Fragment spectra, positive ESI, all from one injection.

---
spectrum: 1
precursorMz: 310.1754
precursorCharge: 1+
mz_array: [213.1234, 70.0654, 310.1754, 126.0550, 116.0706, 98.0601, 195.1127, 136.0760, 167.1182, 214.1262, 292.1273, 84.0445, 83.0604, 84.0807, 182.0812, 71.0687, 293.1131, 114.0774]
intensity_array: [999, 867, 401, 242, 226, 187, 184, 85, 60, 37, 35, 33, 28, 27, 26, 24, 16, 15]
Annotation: [M+H]+ of C15H23N3O4; probably Pro-Pro-Pro, O=C(O)C1CCCN1C(=O)C1CCCN1C(=O)C1CCCN1 or a near isomer. tR 24 s.
Peak formulas, by exact mass: 70.0654 C4H8N+; 98.0601 C5H8NO+; 116.0706 C5H10NO2+; 126.0550 C6H8NO2+; 136.0760 C8H10NO+; 167.1182 C9H15N2O+; 195.1127 C10H15N2O2+; 213.1234 C10H17N2O3+; 310.1754 C15H24N3O4+ precursor
Ranked candidates for C15H23N3O4 [M+H]+: Pro-Pro-Pro, O=C(O)C1CCCN1C(=O)C1CCCN1C(=O)C1CCCN1 78%; not listed 22%

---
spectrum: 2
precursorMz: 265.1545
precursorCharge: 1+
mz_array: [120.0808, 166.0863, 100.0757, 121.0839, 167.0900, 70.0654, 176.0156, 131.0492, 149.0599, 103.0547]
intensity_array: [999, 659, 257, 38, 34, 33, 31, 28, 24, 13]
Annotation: [M+H]+ of C14H20N2O3; a weak lead is 2-(5-aminopentanoylamino)-3-phenylpropanoic acid, NCCCCC(=O)NC(Cc1ccccc1)C(=O)O or something close to it. tR 30 s.
Peak formulas, by exact mass: 100.0757 C5H10NO+; 120.0808 C8H10N+; 166.0863 C9H12NO2+
Ranked candidates for C14H20N2O3 [M+H]+: 2-(5-aminopentanoylamino)-3-phenylpropanoic acid, NCCCCC(=O)NC(Cc1ccccc1)C(=O)O 24%; 2-(4-aminopentanoylamino)-3-phenylpropanoic acid, CC(N)CCC(=O)NC(Cc1ccccc1)C(=O)O 11%; 2-[(4-amino-2-methylbutanoyl)amino]-3-phenylpropanoic acid, CC(CCN)C(=O)NC(Cc1ccccc1)C(=O)O 4%; not listed 61%

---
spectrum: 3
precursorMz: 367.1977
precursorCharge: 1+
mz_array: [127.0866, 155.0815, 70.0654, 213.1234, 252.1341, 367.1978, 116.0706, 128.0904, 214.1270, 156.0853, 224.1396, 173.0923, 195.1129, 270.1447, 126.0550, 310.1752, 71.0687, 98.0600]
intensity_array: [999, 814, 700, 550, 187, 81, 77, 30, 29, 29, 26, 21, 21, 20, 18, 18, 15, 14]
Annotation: [M+H]+ of C17H26N4O5; a weak lead is NCC(=O)N1CCCC1C(=O)N1CCCC1C(=O)N1CCCC1C(=O)O or something close to it. tR 23 s.
Peak formulas, by exact mass: 70.0654 C4H8N+; 116.0706 C5H10NO2+; 127.0866 C6H11N2O+; 155.0815 C7H11N2O2+; 213.1234 C10H17N2O3+; 252.1341 C12H18N3O3+; 367.1978 C17H27N4O5+ precursor
Ranked candidates for C17H26N4O5 [M+H]+: NCC(=O)N1CCCC1C(=O)N1CCCC1C(=O)N1CCCC1C(=O)O 65%; not listed 35%

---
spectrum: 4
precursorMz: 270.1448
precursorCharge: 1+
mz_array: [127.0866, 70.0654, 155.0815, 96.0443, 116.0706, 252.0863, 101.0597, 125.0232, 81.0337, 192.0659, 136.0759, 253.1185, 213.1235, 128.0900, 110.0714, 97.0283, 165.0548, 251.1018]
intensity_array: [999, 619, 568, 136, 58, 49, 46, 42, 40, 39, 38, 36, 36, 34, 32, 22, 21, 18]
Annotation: [M+H]+ of C12H19N3O4; probably Gly-Pro-Pro, NCC(=O)N1CCCC1C(=O)N1CCCC1C(=O)O or a near isomer. tR 25 s.
Peak formulas, by exact mass: 70.0654 C4H8N+; 81.0337 C5H5O+; 96.0443 C5H6NO+; 101.0597 C5H9O2+; 116.0706 C5H10NO2+; 125.0232 C6H5O3+; 127.0866 C6H11N2O+; 155.0815 C7H11N2O2+
Ranked candidates for C12H19N3O4 [M+H]+: Gly-Pro-Pro, NCC(=O)N1CCCC1C(=O)N1CCCC1C(=O)O 79%; not listed 21%

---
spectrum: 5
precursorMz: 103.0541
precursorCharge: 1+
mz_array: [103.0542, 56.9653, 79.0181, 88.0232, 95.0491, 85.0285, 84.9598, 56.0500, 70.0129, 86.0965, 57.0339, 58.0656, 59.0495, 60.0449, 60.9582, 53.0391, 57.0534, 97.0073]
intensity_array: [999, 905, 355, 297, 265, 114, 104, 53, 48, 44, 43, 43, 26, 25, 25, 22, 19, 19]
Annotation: The ion is C8H7+. A better scan would help confirm this. Much of the strong signal is not assigned to this ion. tR 29 s.

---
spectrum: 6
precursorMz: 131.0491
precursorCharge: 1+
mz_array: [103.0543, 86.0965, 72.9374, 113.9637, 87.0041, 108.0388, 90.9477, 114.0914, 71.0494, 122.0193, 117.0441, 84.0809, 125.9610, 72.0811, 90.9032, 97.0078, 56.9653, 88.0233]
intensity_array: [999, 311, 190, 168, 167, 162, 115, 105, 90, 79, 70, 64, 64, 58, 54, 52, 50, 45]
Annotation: Precursor loses CO to 103.0543. Low-mass fragments fit 117.0441 C7H5N2+, 103.0543 C8H7+, 84.0809 C5H10N+. tR 29 s.

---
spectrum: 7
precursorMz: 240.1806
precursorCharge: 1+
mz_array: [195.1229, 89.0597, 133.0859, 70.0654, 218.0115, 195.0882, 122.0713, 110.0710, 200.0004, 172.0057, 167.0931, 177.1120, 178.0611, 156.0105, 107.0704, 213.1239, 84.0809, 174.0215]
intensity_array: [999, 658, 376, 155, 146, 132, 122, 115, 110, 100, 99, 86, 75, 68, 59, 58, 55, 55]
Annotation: Ion C10H26NO5+, likely [M+NH4]+ of C10H22O5; structure open. A better scan would help confirm this. tR 31 s.
Peak formulas, by exact mass: 89.0597 C4H9O2+; 107.0704 C4H11O3+; 177.1120 C8H17O4+; 195.1229 C8H19O5+
Ranked candidates for C10H22O5 [M+NH4]+: 3,6,9,12-Tetraoxatetradecan-1-ol, CCOCCOCCOCCOCCO 46%; not listed 54%

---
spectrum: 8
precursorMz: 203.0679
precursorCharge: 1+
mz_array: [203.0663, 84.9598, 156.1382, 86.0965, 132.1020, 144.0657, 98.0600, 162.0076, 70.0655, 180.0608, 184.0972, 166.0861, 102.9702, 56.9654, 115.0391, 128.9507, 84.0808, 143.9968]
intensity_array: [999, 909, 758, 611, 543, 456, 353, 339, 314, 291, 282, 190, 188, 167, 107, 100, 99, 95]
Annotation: Low-mass fragments fit 144.0657 C6H10NO3+, 115.0391 C5H7O3+, 98.0600 C5H8NO+, 86.0965 C5H12N+, 84.0808 C5H10N+, 70.0655 C4H8N+. tR 32 s.

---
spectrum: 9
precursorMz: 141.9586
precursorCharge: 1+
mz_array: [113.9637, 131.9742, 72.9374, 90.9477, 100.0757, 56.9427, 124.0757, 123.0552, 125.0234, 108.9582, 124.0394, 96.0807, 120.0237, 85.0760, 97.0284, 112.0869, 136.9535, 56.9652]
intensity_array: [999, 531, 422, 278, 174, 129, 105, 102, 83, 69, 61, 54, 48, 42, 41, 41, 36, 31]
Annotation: Reads as inorganic or metal-containing ion. tR 28 s.

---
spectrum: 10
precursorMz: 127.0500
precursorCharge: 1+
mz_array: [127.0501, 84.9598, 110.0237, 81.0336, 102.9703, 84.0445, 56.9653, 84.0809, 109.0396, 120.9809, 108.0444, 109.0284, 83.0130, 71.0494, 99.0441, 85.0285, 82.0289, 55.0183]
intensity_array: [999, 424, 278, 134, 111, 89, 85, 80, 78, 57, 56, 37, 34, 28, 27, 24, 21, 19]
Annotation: The ion is C5H7N2O2+. tR 25 s.

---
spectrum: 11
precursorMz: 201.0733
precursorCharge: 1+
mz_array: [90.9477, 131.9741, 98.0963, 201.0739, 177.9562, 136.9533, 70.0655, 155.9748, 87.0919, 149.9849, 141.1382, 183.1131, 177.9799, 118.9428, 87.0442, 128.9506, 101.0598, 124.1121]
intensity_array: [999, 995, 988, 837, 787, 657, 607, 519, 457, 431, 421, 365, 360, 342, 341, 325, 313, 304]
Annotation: Reads as inorganic or metal-containing ion. A better scan would help confirm this. tR 26 s.

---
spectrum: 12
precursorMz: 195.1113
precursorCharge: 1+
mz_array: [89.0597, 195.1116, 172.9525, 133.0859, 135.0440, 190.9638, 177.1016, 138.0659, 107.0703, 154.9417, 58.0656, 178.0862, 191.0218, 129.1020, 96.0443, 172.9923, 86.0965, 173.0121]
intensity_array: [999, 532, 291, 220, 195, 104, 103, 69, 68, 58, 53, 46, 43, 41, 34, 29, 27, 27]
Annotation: Precursor loses H2O to 177.1016. Low-mass fragments fit 138.0659 C6H8N3O+, 133.0859 C6H13O3+, 89.0597 C4H9O2+, 58.0656 C3H8N+. tR 28 s.

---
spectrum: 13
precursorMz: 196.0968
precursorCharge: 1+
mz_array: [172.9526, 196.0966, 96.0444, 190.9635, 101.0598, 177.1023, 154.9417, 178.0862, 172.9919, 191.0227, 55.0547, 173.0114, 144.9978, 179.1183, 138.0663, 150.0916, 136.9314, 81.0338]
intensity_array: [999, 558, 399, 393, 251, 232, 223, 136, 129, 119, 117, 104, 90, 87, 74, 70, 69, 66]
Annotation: The ion is C10H14NO3+. tR 25 s.

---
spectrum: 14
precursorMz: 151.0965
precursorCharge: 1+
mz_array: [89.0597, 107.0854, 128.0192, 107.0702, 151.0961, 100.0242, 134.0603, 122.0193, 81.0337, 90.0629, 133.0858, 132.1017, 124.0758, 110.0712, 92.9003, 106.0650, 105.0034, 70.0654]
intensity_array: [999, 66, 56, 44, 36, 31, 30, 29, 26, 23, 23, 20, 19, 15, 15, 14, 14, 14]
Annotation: [M+H]+ of C6H14O4; a weak lead is Triethylene glycol, OCCOCCOCCO or something close to it. tR 23 s.
Peak formulas, by exact mass: 89.0597 C4H9O2+; 107.0702 C4H11O3+; 151.0961 C6H15O4+ precursor
Ranked candidates for C6H14O4 [M+H]+: Triethylene glycol, OCCOCCOCCO 46%; not listed 54%

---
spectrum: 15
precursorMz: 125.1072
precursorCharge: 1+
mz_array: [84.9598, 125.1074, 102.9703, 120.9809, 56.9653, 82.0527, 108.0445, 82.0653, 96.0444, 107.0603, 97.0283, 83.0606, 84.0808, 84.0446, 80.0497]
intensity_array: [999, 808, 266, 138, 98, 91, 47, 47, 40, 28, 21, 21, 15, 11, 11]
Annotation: The ion is C7H13N2+. A better scan would help confirm this. Much of the strong signal is not assigned to this ion. tR 29 s.

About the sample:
Species: Homo sapiens
Instrument: Q Exactive
Extract: 80% methanol
Material: saliva
Time: 16:00 h
Study: SEED - Saliva Dataset
Accession: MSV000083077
